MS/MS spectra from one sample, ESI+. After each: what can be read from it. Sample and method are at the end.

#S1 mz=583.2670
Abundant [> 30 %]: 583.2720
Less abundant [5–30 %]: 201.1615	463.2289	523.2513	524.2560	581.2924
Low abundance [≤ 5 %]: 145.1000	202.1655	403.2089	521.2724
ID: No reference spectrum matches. No confident formula. tR 5.6 min.

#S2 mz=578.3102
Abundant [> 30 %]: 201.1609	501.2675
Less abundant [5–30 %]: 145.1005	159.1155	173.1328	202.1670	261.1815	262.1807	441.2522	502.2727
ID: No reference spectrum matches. No confident formula. Low-mass fragments fit 173.1328 C13H17+, 145.1005 C11H13+. tR 5.6 min.

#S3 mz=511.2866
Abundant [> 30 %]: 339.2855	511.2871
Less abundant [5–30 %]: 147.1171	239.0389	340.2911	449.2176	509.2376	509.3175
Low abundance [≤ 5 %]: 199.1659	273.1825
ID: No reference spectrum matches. No confident formula. Low-mass fragments fit 147.1171 C11H15+. tR 5.7 min.

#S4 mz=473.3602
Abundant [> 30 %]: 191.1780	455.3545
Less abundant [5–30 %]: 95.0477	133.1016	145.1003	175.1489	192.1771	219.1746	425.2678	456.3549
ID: The ion is C30H49O4+. This scan alone may not settle the call. tR 5.7 min.
Peak formulas, by exact mass: 219.1746 = C15H23O+; 191.1780 = C14H23+; 145.1003 = C11H13+; 133.1016 = C10H13+
Chance of each structure for C30H48O4 [M+H]+: Pomolic acid, CC1CCC2(C(=O)O)CCC3(C)C(=CCC4C5(C)CCC(O)C(C)(C)C5CCC43C)C2C1(C)O (0.23); CC1(C(=O)O)CCC2(C)CCC3(C)C(=CC(O)C4C5(C)CCC(O)C(C)(C)C5CCC43C)C2C1 (0.16); Maslinic acid, CC1(C)CCC2(C(=O)O)CCC3(C)C(=CCC4C5(C)CC(O)C(O)C(C)(C)C5CCC43C)C2C1 (0.12); Triptotriterpenic acid A, CC1(C(=O)O)CC(O)C2(C)CCC3(C)C(=CCC4C5(C)CCC(O)C(C)(C)C5CCC43C)C2C1 (0.09); other (0.40)

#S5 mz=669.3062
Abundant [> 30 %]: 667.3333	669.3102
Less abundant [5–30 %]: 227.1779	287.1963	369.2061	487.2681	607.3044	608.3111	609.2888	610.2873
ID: Tentative composition C31H50NaO14+. This scan alone may not settle the call. tR 5.7 min.

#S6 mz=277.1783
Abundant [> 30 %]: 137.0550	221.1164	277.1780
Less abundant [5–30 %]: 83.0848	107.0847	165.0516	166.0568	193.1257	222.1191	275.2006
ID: Tentative composition C17H25O3+. This scan alone may not settle the call. tR 5.7 min.
Peak formulas, by exact mass: 277.1780 = C17H25O3+ (precursor); 221.1164 = C13H17O3+ loss of C4H8; 107.0847 = C8H11+; 83.0848 = C6H11+

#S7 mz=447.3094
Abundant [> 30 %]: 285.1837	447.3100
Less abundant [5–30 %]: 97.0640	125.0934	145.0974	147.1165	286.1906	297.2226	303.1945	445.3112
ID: C27H43O5+; most likely C27H42O5 as [M+H]+. No structure assigned. tR 5.7 min.
Peak formulas, by exact mass: 447.3100 = C27H43O5+ (precursor); 303.1945 = C19H27O3+; 286.1906 = C19H26O2+•; 285.1837 = C19H25O2+; 147.1165 = C11H15+; 97.0640 = C6H9O+
Chance of each structure: CC1CCC2(OC1)OC1CC3C4C(O)C=C5CC(O)CCC5(C)C4C(O)CC3(C)C1C2C as [M+H]+ (0.09); Alliogenin, CC1CCC2(OC1)OC1CC3C4CC(O)C5(O)CC(O)C(O)CC5(C)C4CCC3(C)C1C2C as [M+H-H2O]+ (0.08); CC1=C(C2CCC3CC(O)CCC3(C)C2CC(=O)O)CC2OC3(CCC(C)CO3)C(C)C12 as [M+H]+ (0.07); CC1CCC2(OC1)OC1CC3C4CC(O)C5C(=O)C(O)CCC5(C)C4CCC3(C)C1C2C as [M+H]+ (0.04); other (0.72)

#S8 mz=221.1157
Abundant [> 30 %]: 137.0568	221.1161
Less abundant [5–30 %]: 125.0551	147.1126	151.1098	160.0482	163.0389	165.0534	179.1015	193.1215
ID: Tentative composition C13H17O3+. This scan alone may not settle the call. tR 5.7 min.

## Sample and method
Organism or sample type: Homo sapiens
MS platform: maXis impact HD
This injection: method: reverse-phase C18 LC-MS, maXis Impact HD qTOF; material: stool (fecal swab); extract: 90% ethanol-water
Data set: American Gut Phase 1 - Metabolomics
